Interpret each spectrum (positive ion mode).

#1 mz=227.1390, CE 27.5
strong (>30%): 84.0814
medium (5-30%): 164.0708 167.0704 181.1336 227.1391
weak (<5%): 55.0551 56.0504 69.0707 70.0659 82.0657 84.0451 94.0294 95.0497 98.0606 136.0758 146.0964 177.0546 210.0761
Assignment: Likely formula C11H18N2O3 ([M+H]+, ion C11H19N2O3+).
Fragment ions: m/z 227.1391 C11H19N2O3+ precursor; m/z 181.1336 C10H17N2O+ (CH2O2 lost); m/z 167.0704 C9H11O3+ (C2H8N2 lost); m/z 164.0708 C9H10NO2+ (C2H9NO lost); m/z 84.0814 C5H10N+ (C6H9NO3 lost)

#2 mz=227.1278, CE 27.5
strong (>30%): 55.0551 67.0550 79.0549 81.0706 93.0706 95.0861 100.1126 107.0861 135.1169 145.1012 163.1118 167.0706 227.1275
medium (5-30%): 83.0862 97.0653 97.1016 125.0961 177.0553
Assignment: Likely formula C12H18O4 ([M+H]+, ion C12H19O4+).
Fragment ions: m/z 227.1275 C12H19O4+ precursor; m/z 167.0706 C9H11O3+ (C3H8O lost); m/z 163.1118 C11H15O+ (CH2O2 + H2O lost); m/z 145.1012 C11H13+ (CH6O4 lost); m/z 135.1169 C10H15+ (C2H4O4 lost); m/z 125.0961 C8H13O+ (C4H6O3 lost); m/z 107.0861 C8H11+ (C4H8O4 lost); m/z 97.1016 C7H13+ (C5H6O4 lost); m/z 97.0653 C6H9O+ (C6H10O3 lost); m/z 95.0861 C7H11+ (C5H8O4 lost); m/z 93.0706 C7H9+ (C5H10O4 lost); m/z 83.0862 C6H11+ (C6H8O4 lost); m/z 81.0706 C6H9+ (C6H10O4 lost); m/z 79.0549 C6H7+ (C6H12O4 lost); m/z 67.0550 C5H7+ (C7H12O4 lost); m/z 55.0551 C4H7+ (C8H12O4 lost)

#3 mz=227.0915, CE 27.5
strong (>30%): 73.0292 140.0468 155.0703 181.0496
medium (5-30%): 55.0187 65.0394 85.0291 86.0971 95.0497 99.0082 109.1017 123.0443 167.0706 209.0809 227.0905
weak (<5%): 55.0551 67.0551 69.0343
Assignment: [M+H]+ of C11H14O5; best candidate, uncertain: COc1cc(C(=O)CCO)cc(OC)c1O.
Structure candidates for C11H14O5 [M+H]+, most likely first: COc1cc(C(=O)CCO)cc(OC)c1O, p=67%; none of these, p=33%
Fragment ions: m/z 227.0905 C11H15O5+ precursor; m/z 209.0809 C11H13O4+ (H2O lost); m/z 181.0496 C9H9O4+ (C2H6O lost); m/z 167.0706 C9H11O3+ (C2H4O2 lost); m/z 155.0703 C8H11O3+ (C3H4O2 lost); m/z 140.0468 C7H8O3+•; m/z 123.0443 C7H7O2+ (C4H8O3 lost); m/z 109.1017 C8H13+ (C3H2O5 lost); m/z 99.0082 C4H3O3+ (C7H12O2 lost); m/z 95.0497 C6H7O+ (C5H8O4 lost); m/z 85.0291 C4H5O2+ (C7H10O3 lost); m/z 73.0292 C3H5O2+ (C8H10O3 lost); m/z 69.0343 C4H5O+ (C7H10O4 lost); m/z 67.0551 C5H7+ (C6H8O5 lost); m/z 65.0394 C5H5+ (C6H10O5 lost); m/z 55.0551 C4H7+ (C7H8O5 lost); m/z 55.0187 C3H3O+ (C8H12O4 lost)

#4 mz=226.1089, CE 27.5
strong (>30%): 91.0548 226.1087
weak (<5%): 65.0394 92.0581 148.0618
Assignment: [M+H]+ of C12H11N5; probably N-Benzyladenine, c1ccc(CNc2ncnc3nc[nH]c23)cc1 or a near isomer.
Structure candidates for C12H11N5 [M+H]+, most likely first: N-Benzyladenine, c1ccc(CNc2ncnc3nc[nH]c23)cc1, p=30%; 9-benzyl-6H-purin-6-amine, NC1N=C=Nc2c1ncn2Cc1ccccc1, p=7%; none of these, p=63%
Fragment ions: m/z 226.1087 C12H12N5+ precursor; m/z 91.0548 C7H7+ (C5H5N5 lost)

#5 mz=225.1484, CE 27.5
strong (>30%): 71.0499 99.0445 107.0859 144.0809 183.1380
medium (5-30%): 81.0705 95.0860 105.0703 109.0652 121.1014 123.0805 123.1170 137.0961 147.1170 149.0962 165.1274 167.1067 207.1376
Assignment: Likely formula C13H20O3 ([M+H]+, ion C13H21O3+).
Fragment ions: m/z 207.1376 C13H19O2+ (H2O lost); m/z 183.1380 C11H19O2+ (C2H2O lost); m/z 167.1067 C10H15O2+ (C3H6O lost); m/z 165.1274 C11H17O+ (C2H4O2 lost); m/z 149.0962 C10H13O+ (C3H8O2 lost); m/z 147.1170 C11H15+ (C2H6O3 lost); m/z 137.0961 C9H13O+ (C4H8O2 lost); m/z 123.1170 C9H15+ (C4H6O3 lost); m/z 123.0805 C8H11O+ (C5H10O2 lost); m/z 121.1014 C9H13+ (C4H8O3 lost); m/z 109.0652 C7H9O+ (C6H12O2 lost); m/z 107.0859 C8H11+ (C5H10O3 lost); m/z 105.0703 C8H9+ (C5H12O3 lost); m/z 99.0445 C5H7O2+ (C8H14O lost); m/z 95.0860 C7H11+ (C6H10O3 lost); m/z 81.0705 C6H9+ (C7H12O3 lost); m/z 71.0499 C4H7O+ (C9H14O2 lost)

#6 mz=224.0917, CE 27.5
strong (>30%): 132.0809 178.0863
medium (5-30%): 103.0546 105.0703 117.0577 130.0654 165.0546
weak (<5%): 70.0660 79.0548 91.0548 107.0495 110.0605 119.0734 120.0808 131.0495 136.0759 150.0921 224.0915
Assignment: [M+H]+ of C11H13NO4; best candidate, uncertain: 2-(carboxymethylamino)-3-phenylpropanoic acid, O=C(O)CNC(Cc1ccccc1)C(=O)O. Likely class: Carboxylic acids and derivatives.
Structure candidates for C11H13NO4 [M+H]+, most likely first: 2-(carboxymethylamino)-3-phenylpropanoic acid, O=C(O)CNC(Cc1ccccc1)C(=O)O, p=51%; none of these, p=49%
Fragment ions: m/z 224.0915 C11H14NO4+ precursor; m/z 178.0863 C10H12NO2+ (CH2O2 lost); m/z 165.0546 C9H9O3+ (C2H5NO lost); m/z 132.0809 C9H10N+ (C2H4O4 lost); m/z 130.0654 C9H8N+ (C2H6O4 lost); m/z 105.0703 C8H9+ (C3H5NO4 lost); m/z 103.0546 C8H7+ (C3H7NO4 lost); m/z 91.0548 C7H7+ (C4H7NO4 lost)

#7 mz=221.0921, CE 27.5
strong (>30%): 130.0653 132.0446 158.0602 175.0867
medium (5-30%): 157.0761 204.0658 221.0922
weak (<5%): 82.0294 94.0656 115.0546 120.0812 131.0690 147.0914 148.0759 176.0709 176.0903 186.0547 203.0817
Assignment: [M+H]+ of C11H12N2O3; best candidate, uncertain: Oxindolylalanine, NC(CC1C(=O)Nc2ccccc21)C(=O)O.
Structure candidates for C11H12N2O3 [M+H]+, most likely first: Oxindolylalanine, NC(CC1C(=O)Nc2ccccc21)C(=O)O, p=64%; O=C(O)C1CC2c3ccccc3NOC2N1, p=4%; 2-(3-amino-2-oxo-3,4-dihydro-1H-quinolin-4-yl)acetic acid, NC1C(=O)Nc2ccccc2C1CC(=O)O, p=4%; O=C(O)C1CC2(O)c3ccccc3NC2N1, p=3%; none of these, p=25%
Fragment ions: m/z 221.0922 C11H13N2O3+ precursor; m/z 204.0658 C11H10NO3+ (NH3 lost); m/z 175.0867 C10H11N2O+ (CH2O2 lost); m/z 158.0602 C10H8NO+ (CH5NO2 lost); m/z 157.0761 C10H9N2+ (CH2O2 + H2O lost); m/z 132.0446 C8H6NO+ (C3H7NO2 lost); m/z 130.0653 C9H8N+ (C2H5NO3 lost); m/z 94.0656 C6H8N+ (C5H5NO3 lost)

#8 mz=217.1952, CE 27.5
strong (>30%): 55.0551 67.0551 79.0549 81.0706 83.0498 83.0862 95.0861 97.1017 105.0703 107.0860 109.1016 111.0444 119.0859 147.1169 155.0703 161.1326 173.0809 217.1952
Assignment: Best ion formula, uncertain: C16H25+.
Fragment ions: m/z 217.1952 C16H25+ precursor; m/z 161.1326 C12H17+ (C4H8 lost); m/z 147.1169 C11H15+ (C5H10 lost); m/z 119.0859 C9H11+ (C7H14 lost); m/z 109.1016 C8H13+ (C8H12 lost); m/z 107.0860 C8H11+ (C8H14 lost); m/z 105.0703 C8H9+ (C8H16 lost); m/z 97.1017 C7H13+ (C9H12 lost); m/z 95.0861 C7H11+ (C9H14 lost); m/z 83.0862 C6H11+ (C10H14 lost); m/z 81.0706 C6H9+ (C10H16 lost); m/z 79.0549 C6H7+ (C10H18 lost); m/z 67.0551 C5H7+ (C11H18 lost); m/z 55.0551 C4H7+ (C12H18 lost)

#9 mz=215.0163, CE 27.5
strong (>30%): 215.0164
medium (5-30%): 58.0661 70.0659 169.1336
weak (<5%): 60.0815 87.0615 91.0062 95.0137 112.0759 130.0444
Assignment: Formula: undetermined. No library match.

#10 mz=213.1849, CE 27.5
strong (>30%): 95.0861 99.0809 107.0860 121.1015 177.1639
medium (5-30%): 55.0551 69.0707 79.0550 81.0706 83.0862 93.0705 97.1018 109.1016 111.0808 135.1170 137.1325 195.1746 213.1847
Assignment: Likely formula C13H24O2 ([M+H]+, ion C13H25O2+).
Fragment ions: m/z 213.1847 C13H25O2+ precursor; m/z 195.1746 C13H23O+ (H2O lost); m/z 177.1639 C13H21+ (2 H2O lost); m/z 137.1325 C10H17+ (C3H8O2 lost); m/z 135.1170 C10H15+ (C3H10O2 lost); m/z 111.0808 C7H11O+ (C6H14O lost); m/z 109.1016 C8H13+ (C5H12O2 lost); m/z 107.0860 C8H11+ (C5H14O2 lost); m/z 99.0809 C6H11O+ (C7H14O lost); m/z 97.1018 C7H13+ (C6H12O2 lost); m/z 95.0861 C7H11+ (C6H14O2 lost); m/z 93.0705 C7H9+ (C6H16O2 lost); m/z 83.0862 C6H11+ (C7H14O2 lost); m/z 81.0706 C6H9+ (C7H16O2 lost); m/z 79.0550 C6H7+ (C7H18O2 lost); m/z 69.0707 C5H9+ (C8H16O2 lost); m/z 55.0551 C4H7+ (C9H18O2 lost)

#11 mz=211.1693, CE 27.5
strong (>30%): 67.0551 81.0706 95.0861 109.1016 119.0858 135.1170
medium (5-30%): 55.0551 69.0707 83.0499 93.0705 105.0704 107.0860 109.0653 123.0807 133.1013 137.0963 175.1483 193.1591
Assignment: Likely formula C13H22O2 ([M+H]+, ion C13H23O2+).
Fragment ions: m/z 193.1591 C13H21O+ (H2O lost); m/z 175.1483 C13H19+ (2 H2O lost); m/z 137.0963 C9H13O+ (C4H10O lost); m/z 135.1170 C10H15+ (C3H8O2 lost); m/z 133.1013 C10H13+ (C3H10O2 lost); m/z 123.0807 C8H11O+ (C5H12O lost); m/z 109.1016 C8H13+ (C5H10O2 lost); m/z 109.0653 C7H9O+ (C6H14O lost); m/z 107.0860 C8H11+ (C5H12O2 lost); m/z 105.0704 C8H9+ (C5H14O2 lost); m/z 95.0861 C7H11+ (C6H12O2 lost); m/z 93.0705 C7H9+ (C6H14O2 lost); m/z 83.0499 C5H7O+ (C8H16O lost); m/z 81.0706 C6H9+ (C7H14O2 lost); m/z 69.0707 C5H9+ (C8H14O2 lost); m/z 67.0551 C5H7+ (C8H16O2 lost); m/z 55.0551 C4H7+ (C9H16O2 lost)

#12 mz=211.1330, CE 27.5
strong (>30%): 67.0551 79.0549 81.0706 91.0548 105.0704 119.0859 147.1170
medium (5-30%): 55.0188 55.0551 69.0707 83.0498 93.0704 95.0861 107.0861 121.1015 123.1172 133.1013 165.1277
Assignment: Tentatively the lipid FA 12:2;O2 (C12H20O4, [M+H-H2O]+).
Fragment ions: m/z 165.1277 C11H17O+ (CH2O2 lost); m/z 147.1170 C11H15+ (CH2O2 + H2O lost); m/z 133.1013 C10H13+ (C2H6O3 lost); m/z 123.1172 C9H15+ (C3H4O3 lost); m/z 121.1015 C9H13+ (C3H6O3 lost); m/z 119.0859 C9H11+ (C3H8O3 lost); m/z 107.0861 C8H11+ (C4H8O3 lost); m/z 105.0704 C8H9+ (C4H10O3 lost); m/z 95.0861 C7H11+ (C5H8O3 lost); m/z 93.0704 C7H9+ (C5H10O3 lost); m/z 91.0548 C7H7+ (C5H12O3 lost); m/z 83.0498 C5H7O+ (C7H12O2 lost); m/z 81.0706 C6H9+ (C6H10O3 lost); m/z 79.0549 C6H7+ (C6H12O3 lost); m/z 69.0707 C5H9+ (C7H10O3 lost); m/z 67.0551 C5H7+ (C7H12O3 lost); m/z 55.0551 C4H7+ (C8H12O3 lost); m/z 55.0188 C3H3O+ (C9H16O2 lost)

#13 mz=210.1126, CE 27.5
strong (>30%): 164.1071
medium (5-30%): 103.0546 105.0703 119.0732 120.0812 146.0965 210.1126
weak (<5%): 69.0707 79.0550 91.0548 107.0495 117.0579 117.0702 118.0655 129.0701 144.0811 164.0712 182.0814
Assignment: [M+H]+ of C11H15NO3; best candidate, uncertain: 2-(2-hydroxyethylamino)-3-phenylpropanoic acid, O=C(O)C(Cc1ccccc1)NCCO.
Structure candidates for C11H15NO3 [M+H]+, most likely first: 2-(2-hydroxyethylamino)-3-phenylpropanoic acid, O=C(O)C(Cc1ccccc1)NCCO, p=67%; none of these, p=33%
Fragment ions: m/z 210.1126 C11H16NO3+ precursor; m/z 164.1071 C10H14NO+ (CH2O2 lost); m/z 146.0965 C10H12N+ (CH2O2 + H2O lost); m/z 129.0701 C10H9+ (CH7NO3 lost); m/z 120.0812 C8H10N+ (C3H6O3 lost); m/z 105.0703 C8H9+ (C3H7NO3 lost); m/z 103.0546 C8H7+ (C3H9NO3 lost); m/z 91.0548 C7H7+ (C4H9NO3 lost)

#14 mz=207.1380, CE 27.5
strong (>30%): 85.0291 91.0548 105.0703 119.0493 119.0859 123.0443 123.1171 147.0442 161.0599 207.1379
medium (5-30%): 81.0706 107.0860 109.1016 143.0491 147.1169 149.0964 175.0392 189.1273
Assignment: Best ion formula, uncertain: C13H19O2+. The call may need more than this one scan.
Fragment ions: m/z 207.1379 C13H19O2+ precursor; m/z 189.1273 C13H17O+ (H2O lost); m/z 149.0964 C10H13O+ (C3H6O lost); m/z 147.1169 C11H15+ (C2H4O2 lost); m/z 123.1171 C9H15+ (C4H4O2 lost); m/z 123.0443 C7H7O2+ (C6H12 lost); m/z 119.0859 C9H11+ (C4H8O2 lost); m/z 119.0493 C8H7O+ (C5H12O lost); m/z 109.1016 C8H13+ (C5H6O2 lost); m/z 107.0860 C8H11+ (C5H8O2 lost); m/z 105.0703 C8H9+ (C5H10O2 lost); m/z 91.0548 C7H7+ (C6H12O2 lost); m/z 85.0291 C4H5O2+ (C9H14 lost); m/z 81.0706 C6H9+ (C7H10O2 lost)

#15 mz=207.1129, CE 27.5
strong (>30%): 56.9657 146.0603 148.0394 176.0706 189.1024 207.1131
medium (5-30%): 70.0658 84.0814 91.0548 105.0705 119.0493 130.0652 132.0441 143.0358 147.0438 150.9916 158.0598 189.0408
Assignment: Likely formula C11H14N2O2 ([M+H]+, ion C11H15N2O2+).
Structure candidates for C11H14N2O2 [M+H]+, most likely first: 3-hydroxy-3-[2-(methylamino)ethyl]-1H-indol-2-one, CNCCC1(O)C(=O)Nc2ccccc21, p=44%; none of these, p=56%
Fragment ions: m/z 207.1131 C11H15N2O2+ precursor; m/z 189.1024 C11H13N2O+ (H2O lost); m/z 176.0706 C10H10NO2+ (CH5N lost); m/z 158.0598 C10H8NO+ (CH7NO lost); m/z 148.0394 C8H6NO2+ (C3H9N lost); m/z 147.0438 C9H7O2+ (C2H8N2 lost); m/z 146.0603 C9H8NO+ (C2H7NO lost); m/z 143.0358 C9H5NO+•; m/z 132.0441 C8H6NO+ (C3H9NO lost); m/z 130.0652 C9H8N+ (C2H7NO2 lost); m/z 119.0493 C8H7O+ (C3H8N2O lost); m/z 105.0705 C8H9+ (C3H6N2O2 lost); m/z 91.0548 C7H7+ (C4H8N2O2 lost); m/z 84.0814 C5H10N+ (C6H5NO2 lost); m/z 70.0658 C4H8N+ (C7H7NO2 lost)

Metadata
Source given for the study: Tamarindus indica
Mass spectrometer: Q Exactive
Dataset: Reference metabolome of Tamarindus indica, several tissues, redundant spectra removed
